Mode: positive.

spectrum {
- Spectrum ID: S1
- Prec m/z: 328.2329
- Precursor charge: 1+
89.060 100 "C4H9O2+"
133.086 86 "C6H13O3+"
283.174 15 "C12H27O7+"
107.070 13 "C4H11O3+"
117.055 11 "C5H9O3+"
310.132 9
177.113 9 "C8H17O4+"
264.125 7
222.114 7
208.098 6
264.090 6
310.169 6
292.084 6
292.122 6
90.063 6
246.114 5
234.041 5
151.097 5 "C6H15O4+"
184.097 5
128.069 5
95.049 4 "C6H7O+"
134.089 4
153.092 4
236.093 4
282.134 4
187.925 4
190.087 4
250.108 4
}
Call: Likely formula C14H30O7 ([M+NH4]+, ion C14H34NO7+). Likely class: Organooxygen compounds. RT = 222 s.
Possible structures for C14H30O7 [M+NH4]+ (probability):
  CCOCCOCCOCCOCCOCCOCCO (48%)
  CCC(O)COCCOCCOCCOCCOCCO (3%)
  not listed (49%)

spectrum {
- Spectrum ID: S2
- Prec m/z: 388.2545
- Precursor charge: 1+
89.060 100 "C4H9O2+"
133.086 69 "C6H13O3+"
104.107 54
370.140 13
132.102 11
107.070 11 "C4H11O3+"
342.143 10
87.044 10 "C4H7O2+"
177.112 9 "C8H17O4+"
335.114 9
307.119 9
388.251 9 "C16H38NO9+ precursor"
165.091 8 "C10H13O2+"
206.082 7
352.170 7
56.904 6
88.022 6
132.014 6
126.874 6
119.087 5
267.756 5
121.037 5
266.020 5
175.113 5
98.901 5
55.053 5
144.822 5
109.982 5
}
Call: Best ion formula, uncertain: C16H38NO9+. RT = 224 s

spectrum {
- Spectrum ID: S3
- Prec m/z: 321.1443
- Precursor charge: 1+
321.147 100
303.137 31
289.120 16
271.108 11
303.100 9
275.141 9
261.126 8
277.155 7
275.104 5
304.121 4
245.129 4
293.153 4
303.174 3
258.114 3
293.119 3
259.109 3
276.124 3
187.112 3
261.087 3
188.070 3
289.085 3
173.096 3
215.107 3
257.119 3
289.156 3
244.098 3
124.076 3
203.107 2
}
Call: Mass differences fit CO2 to 277.155, CH3NO to 276.124, C2H6O to 275.104. Fragments with one fitting formula: 124.076 C7H10NO+. RT = 228 s

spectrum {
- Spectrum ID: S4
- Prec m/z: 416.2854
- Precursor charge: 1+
89.060 100 "C4H9O2+"
133.086 78 "C6H13O3+"
340.190 20
335.114 15
107.070 13 "C4H11O3+"
398.173 12
317.104 12
177.111 11
103.039 11 "C4H7O3+"
70.065 7
384.168 6
264.105 6
370.179 6
195.903 6
320.078 6
377.436 6
115.887 6
198.152 6
372.199 6
79.080 6
261.073 6
280.167 5
321.100 5
300.710 5
402.271 5
268.776 5
}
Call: Best ion formula, uncertain: C18H42NO9+. RT = 233 s

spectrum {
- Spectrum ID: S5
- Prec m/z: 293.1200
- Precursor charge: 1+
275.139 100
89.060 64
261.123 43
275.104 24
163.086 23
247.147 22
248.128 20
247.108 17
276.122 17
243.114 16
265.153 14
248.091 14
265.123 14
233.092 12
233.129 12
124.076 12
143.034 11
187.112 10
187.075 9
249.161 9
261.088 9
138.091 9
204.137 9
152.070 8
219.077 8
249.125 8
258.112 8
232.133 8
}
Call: Fragments with one fitting formula: 163.086 C9H11N2O+, 152.070 C8H10NO2+, 138.091 C8H12NO+, 124.076 C7H10NO+, 89.060 C4H9O2+. RT = 234 s

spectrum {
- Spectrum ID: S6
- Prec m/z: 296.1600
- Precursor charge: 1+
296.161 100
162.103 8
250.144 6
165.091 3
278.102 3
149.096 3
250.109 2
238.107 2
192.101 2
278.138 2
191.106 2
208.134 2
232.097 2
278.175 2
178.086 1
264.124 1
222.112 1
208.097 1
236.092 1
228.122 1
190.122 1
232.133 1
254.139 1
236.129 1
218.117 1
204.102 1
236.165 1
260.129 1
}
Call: Ranked ion formulas (unconfirmed): C14H22N3O4+, score 0.17. Fragments with one fitting formula: 162.103 C9H12N3+, 149.096 C10H13O+. RT = 235 s

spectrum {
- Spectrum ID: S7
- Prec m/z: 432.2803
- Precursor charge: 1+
89.060 100 "C4H9O2+ from *CCOCCO"
133.086 61 "C6H13O3+ from *CCOCCOCCO"
104.107 13
107.070 10 "C4H11O3+ from *OCCOCCO"
414.168 8
87.044 6 "C4H7O2+"
132.103 6
386.132 5
177.112 5 "C8H17O4+ from *CCOCCOCCOCCO"
350.111 4
410.682 3
217.086 3
143.943 3
330.220 3
257.072 3
106.014 3
101.083 3
369.188 3
60.914 3
98.865 3
348.987 3
78.003 2
68.893 2
}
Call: [M+NH4]+ of C18H38O10, probably Nonaethylene glycol, OCCOCCOCCOCCOCCOCCOCCOCCOCCO. Likely class: Organooxygen compounds. RT = 237 s.
Possible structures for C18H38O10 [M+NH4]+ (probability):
  Nonaethylene glycol, OCCOCCOCCOCCOCCOCCOCCOCCOCCO (83%)
  not listed (17%)

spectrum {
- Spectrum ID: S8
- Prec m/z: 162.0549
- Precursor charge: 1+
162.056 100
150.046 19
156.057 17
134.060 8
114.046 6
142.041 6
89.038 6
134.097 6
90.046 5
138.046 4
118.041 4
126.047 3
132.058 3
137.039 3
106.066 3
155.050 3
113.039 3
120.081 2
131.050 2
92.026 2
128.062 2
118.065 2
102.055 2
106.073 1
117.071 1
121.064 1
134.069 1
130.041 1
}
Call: Ion formula C9H8NO2+; adduct and structure open. RT = 238 s

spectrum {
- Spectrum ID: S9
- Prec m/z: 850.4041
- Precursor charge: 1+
173.092 100 "C7H13N2O3+"
316.150 40 "C13H22N3O6+"
128.070 31 "C6H10NO2+"
144.065 27 "C6H10NO3+"
239.103 21 "C11H15N2O4+"
138.055 20 "C7H8NO2+"
116.071 13 "C5H10NO2+"
161.092 11 "C6H13N2O3+"
298.140 10
244.129 9 "C10H18N3O4+"
301.138 9 "C13H21N2O6+"
126.055 7 "C6H8NO2+"
387.188 7 "C16H27N4O7+"
186.076 6 "C8H12NO4+"
168.066 6 "C8H10NO3+"
530.259 4
284.125 3
84.044 3
299.125 3
347.194 3
199.107 2
226.117 2
271.127 2
235.108 2
304.151 2
96.044 2
227.102 2
258.098 1
}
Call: Likely formula C35H59N7O17 ([M+H]+, ion C35H60N7O17+). Likely class: Carboxylic acids and derivatives. RT = 244 s

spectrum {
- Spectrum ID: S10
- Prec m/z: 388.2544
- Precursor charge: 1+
89.060 100 "C4H9O2+ from *CCOCCO"
133.086 62 "C6H13O3+ from *CCOCCOCCO"
286.147 26
388.250 23 "C16H38NO9+ precursor"
373.190 19
285.145 16
370.178 16
107.070 11 "C4H11O3+ from *OCCOCCO"
370.138 10
342.144 9
87.044 7 "C4H7O2+"
335.114 7
385.742 6
81.069 5 "C6H9+"
307.122 5
329.818 5
274.111 5
343.132 5
261.080 5
324.092 5
236.133 4
183.950 4
350.280 4
95.868 4
79.968 4
83.049 4 "C5H7O+"
72.931 4
64.003 4
}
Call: [M+NH4]+ of C16H34O9, probably Octaethylene glycol, OCCOCCOCCOCCOCCOCCOCCOCCO. RT = 247 s.
Possible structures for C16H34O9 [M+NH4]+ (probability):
  Octaethylene glycol, OCCOCCOCCOCCOCCOCCOCCOCCO (83%)
  not listed (17%)

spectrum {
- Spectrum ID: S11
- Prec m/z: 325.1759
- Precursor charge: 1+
325.176 100 "C16H25N2O5+ precursor"
310.152 33 "C15H22N2O5+•"
266.163 28 "C14H22N2O3+•"
251.139 25 "C13H19N2O3+"
307.132 8
210.160 7
307.173 6
293.115 5
279.135 5
275.105 4
280.116 4
265.121 3
140.071 3 "C7H10NO2+"
159.065 3 "C7H11O4+"
191.081 3 "C10H11N2O2+"
293.150 3 "C15H21N2O4+"
295.130 2
89.060 2 "C4H9O2+"
233.093 2
124.076 2 "C7H10NO+"
247.108 2 "C13H15N2O3+"
265.158 2
142.098 2
191.107 2 "C12H15O2+"
261.125 2
262.109 2
235.145 2 "C13H19N2O2+"
150.077 2
}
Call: Best ion formula, uncertain: C16H25N2O5+. RT = 250 s

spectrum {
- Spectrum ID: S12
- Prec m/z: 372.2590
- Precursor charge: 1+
89.060 100 "C4H9O2+"
133.086 80 "C6H13O3+"
107.071 11 "C4H11O3+"
177.113 9 "C8H17O4+"
308.116 7
294.101 7
117.055 7 "C5H9O3+"
103.039 6 "C4H7O3+"
101.060 6 "C5H9O2+"
322.995 4
312.110 4
242.260 4
318.138 4
345.146 4
230.120 4
256.970 4
126.032 4
262.107 4
123.069 4
204.103 3
260.057 3
223.198 3
298.106 3
87.044 3
130.087 3
337.133 3
94.034 3
208.865 3
}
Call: Likely formula C16H34O8 ([M+NH4]+, ion C16H38NO8+). RT = 253 s.
Possible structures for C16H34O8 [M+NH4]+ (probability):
  CCOCCOCCOCCOCCOCCOCCOCCO (12%)
  not listed (88%)

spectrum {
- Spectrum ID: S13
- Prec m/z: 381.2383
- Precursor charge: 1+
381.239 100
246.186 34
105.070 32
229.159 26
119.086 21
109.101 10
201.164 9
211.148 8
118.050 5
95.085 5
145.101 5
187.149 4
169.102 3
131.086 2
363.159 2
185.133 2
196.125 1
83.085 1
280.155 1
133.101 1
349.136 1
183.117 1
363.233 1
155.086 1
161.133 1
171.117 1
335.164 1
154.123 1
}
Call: Ranked ion formulas (unconfirmed): C20H33N2O5+, score 0.73. Top candidate: [M+H]+ of C20H32N2O5. Assuming C20H33N2O5+: assigned ions: 280.155 C15H22NO4+, 246.186 C16H24NO+, 229.159 C16H21O+, 201.164 C15H21+, 187.149 C14H19+, 185.133 C14H17+, 169.102 C13H13+, 145.101 C11H13+, 131.086 C10H11+, 119.086 C9H11+, 118.050 C4H8NO3+, 109.101 C8H13+, 105.070 C8H9+, 95.085 C7H11+, 83.085 C6H11+. RT = 262 s

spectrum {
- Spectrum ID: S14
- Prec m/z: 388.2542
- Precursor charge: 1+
89.060 100 "C4H9O2+ from *CCOCCO"
133.086 71 "C6H13O3+ from *CCOCCOCCO"
388.252 22 "C16H38NO9+ precursor"
107.070 11 "C4H11O3+ from *OCCOCCO"
177.112 8 "C8H17O4+ from *CCOCCOCCOCCO"
87.044 5 "C4H7O2+"
184.075 4
136.076 4
191.106 4
104.108 4
342.145 3
228.103 3
360.150 3
190.086 3
79.057 3
115.873 3
78.057 3
370.137 3
}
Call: [M+NH4]+ of C16H34O9, probably Octaethylene glycol, OCCOCCOCCOCCOCCOCCOCCOCCO. Likely class: Organooxygen compounds. RT = 278 s.
Possible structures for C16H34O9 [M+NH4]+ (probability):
  Octaethylene glycol, OCCOCCOCCOCCOCCOCCOCCOCCO (90%)
  not listed (10%)

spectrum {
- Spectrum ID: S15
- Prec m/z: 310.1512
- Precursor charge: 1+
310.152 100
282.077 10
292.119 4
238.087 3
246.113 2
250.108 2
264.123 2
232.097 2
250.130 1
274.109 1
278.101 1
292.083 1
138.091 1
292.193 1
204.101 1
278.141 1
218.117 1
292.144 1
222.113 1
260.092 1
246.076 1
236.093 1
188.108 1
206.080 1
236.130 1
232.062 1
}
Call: Mass differences fit C2H4O2 to 250.130. Fragments with one fitting formula: 138.091 C8H12NO+. RT = 280 s

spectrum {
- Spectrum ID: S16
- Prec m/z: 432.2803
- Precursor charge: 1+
89.060 100 "C4H9O2+ from *CCOCCO"
133.086 64 "C6H13O3+ from *CCOCCOCCO"
107.070 9 "C4H11O3+ from *OCCOCCO"
177.113 8 "C8H17O4+ from *CCOCCOCCOCCO"
87.044 8 "C4H7O2+"
414.168 5
131.070 3
400.199 3
170.081 3
351.108 2
323.117 2
372.115 2
104.107 2
381.269 2
228.103 2
234.747 2
376.683 2
108.883 2
189.056 2
187.075 2
321.050 2
110.977 2
205.121 2
295.165 1
381.403 1
147.970 1
}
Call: [M+NH4]+ of C18H38O10, probably Nonaethylene glycol, OCCOCCOCCOCCOCCOCCOCCOCCOCCO. Likely class: Organooxygen compounds. RT = 286 s.
Possible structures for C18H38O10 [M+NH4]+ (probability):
  Nonaethylene glycol, OCCOCCOCCOCCOCCOCCOCCOCCOCCO (84%)
  not listed (16%)

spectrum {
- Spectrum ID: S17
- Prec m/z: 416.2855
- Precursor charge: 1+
89.060 100 "C4H9O2+"
133.086 67 "C6H13O3+"
107.070 12 "C4H11O3+"
87.044 9 "C4H7O2+"
103.039 8 "C4H7O3+"
177.112 7 "C8H17O4+"
398.176 5
90.063 5
329.284 4
370.182 4
209.257 4
275.093 3
125.060 3
271.098 3
391.356 3
239.150 3
134.089 3
92.123 3
149.919 3
354.182 3
247.129 3
163.075 3
373.108 3
216.125 3
275.127 3
325.878 3
183.922 2
196.141 2
}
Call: Likely formula C18H38O9 ([M+NH4]+, ion C18H42NO9+). RT = 287 s.
Possible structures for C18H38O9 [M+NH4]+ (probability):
  3,6,9,12,15,18,21,24-octaoxahexacosan-1-ol, CCOCCOCCOCCOCCOCCOCCOCCOCCO (22%)
  OCCOCCOCCOCCCCOCCOCCOCCOCCO (11%)
  not listed (67%)

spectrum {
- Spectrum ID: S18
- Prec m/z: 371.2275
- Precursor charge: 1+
89.060 100 "C4H9O2+ from *CCOCCO"
133.086 45 "C6H13O3+ from *CCOCCOCCO"
371.224 16 "C16H35O9+ precursor"
107.070 9 "C4H11O3+ from *OCCOCCO"
87.044 5 "C4H7O2+"
341.171 4
177.113 4
257.114 3
339.196 2
73.064 2
324.171 1
130.086 1
242.102 1
297.116 1
213.090 1
311.133 1
325.147 1
307.134 1
131.071 1
}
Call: [M+H]+ of C16H34O9, probably Octaethylene glycol, OCCOCCOCCOCCOCCOCCOCCOCCO. RT = 302 s.
Possible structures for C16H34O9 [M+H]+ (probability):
  Octaethylene glycol, OCCOCCOCCOCCOCCOCCOCCOCCO (77%)
  not listed (23%)

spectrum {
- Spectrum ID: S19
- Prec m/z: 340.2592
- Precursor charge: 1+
322.249 100 "C18H32N3O2+"
340.259 70 "C18H34N3O3+ precursor"
209.165 54 "C12H21N2O+"
227.175 30 "C12H23N2O2+"
114.091 15 "C6H12NO+"
323.253 15
226.191 10 "C12H24N3O+"
96.081 9 "C6H10N+"
210.168 5
113.107 4 "C6H13N2+"
228.179 3
228.159 2
213.196 2
115.075 1
210.148 1
208.181 1
}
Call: [M+H]+ of C18H33N3O3, probably O=C1CCCCCNC(=O)CCCCCNC(=O)CCCCCN1. Likely class: Lactams. RT = 307 s.
Possible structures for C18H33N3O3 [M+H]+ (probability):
  O=C1CCCCCNC(=O)CCCCCNC(=O)CCCCCN1 (75%)
  not listed (25%)

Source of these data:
Source given for the study: environmental samples
MS platform: Q Exactive
Preparation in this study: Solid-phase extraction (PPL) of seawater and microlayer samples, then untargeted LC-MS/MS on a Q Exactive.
This injection: material: total organic matter; extract: solid-phase extraction (PPL); setting: seaspray mesocosm
Dataset: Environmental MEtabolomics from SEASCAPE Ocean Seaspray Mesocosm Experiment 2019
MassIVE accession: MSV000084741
